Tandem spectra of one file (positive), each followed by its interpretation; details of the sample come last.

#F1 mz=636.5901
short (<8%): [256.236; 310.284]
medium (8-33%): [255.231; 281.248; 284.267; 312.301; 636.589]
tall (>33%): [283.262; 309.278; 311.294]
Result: Best ion formula, uncertain: C40H78NO4+. RT 587 s.
Assigned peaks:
  636.589: C40H78NO4+ (precursor)
  311.294: C20H39O2+
  309.278: C20H37O2+
  283.262: C18H35O2+
  281.248: C18H33O2+
  255.231: C16H31O2+

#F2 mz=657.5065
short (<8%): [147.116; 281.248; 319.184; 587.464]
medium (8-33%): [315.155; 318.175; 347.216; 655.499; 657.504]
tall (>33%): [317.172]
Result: Best ion formula, uncertain: C36H74KO7+. Another ion of the same compound would help confirm this. (p = 0.72). RT 593 s.
Assigned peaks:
  319.184: C21H28K+
  317.172: C14H30KO5+
  315.155: C14H28KO5+
  281.248: C18H33O2+
  147.116: C11H15+

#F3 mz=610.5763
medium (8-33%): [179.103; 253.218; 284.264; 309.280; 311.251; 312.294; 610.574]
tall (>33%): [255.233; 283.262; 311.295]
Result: Best ion formula, uncertain: C38H76NO4+. (p = 0.84). RT 594 s.
Chance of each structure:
  0.30 bis(2-hexadecanoyloxyethyl)-dimethylazanium, CCCCCCCCCCCCCCCC(=O)OCC[N+](C)(C)CCOC(=O)CCCCCCCCCCCCCCC as [M]+
  0.14 ethyl 12-[(Z)-octadec-9-enoyl]oxyoctadecanoate, CCCCCCCCC=CCCCCCCCC(=O)OC(CCCCCC)CCCCCCCCCCC(=O)OCC as [M+NH4]+
  0.05 ethyl (E)-18-octadecanoyloxyoctadec-9-enoate, CCCCCCCCCCCCCCCCCC(=O)OCCCCCCCCC=CCCCCCCCC(=O)OCC as [M+NH4]+
  0.51 other
Assigned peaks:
  610.574: C38H76NO4+ (precursor)
  311.295: C20H39O2+
  309.280: C20H37O2+
  283.262: C18H35O2+
  255.233: C16H31O2+

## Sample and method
Species: Homo sapiens
Mass spectrometer: maXis
Treatment: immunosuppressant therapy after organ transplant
Clinical group: transplant recipients, chronic illness
Method: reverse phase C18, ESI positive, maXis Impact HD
Extract: methanol 100%
Side: Left
Time: lab visit
Material: face skin swab
Dataset: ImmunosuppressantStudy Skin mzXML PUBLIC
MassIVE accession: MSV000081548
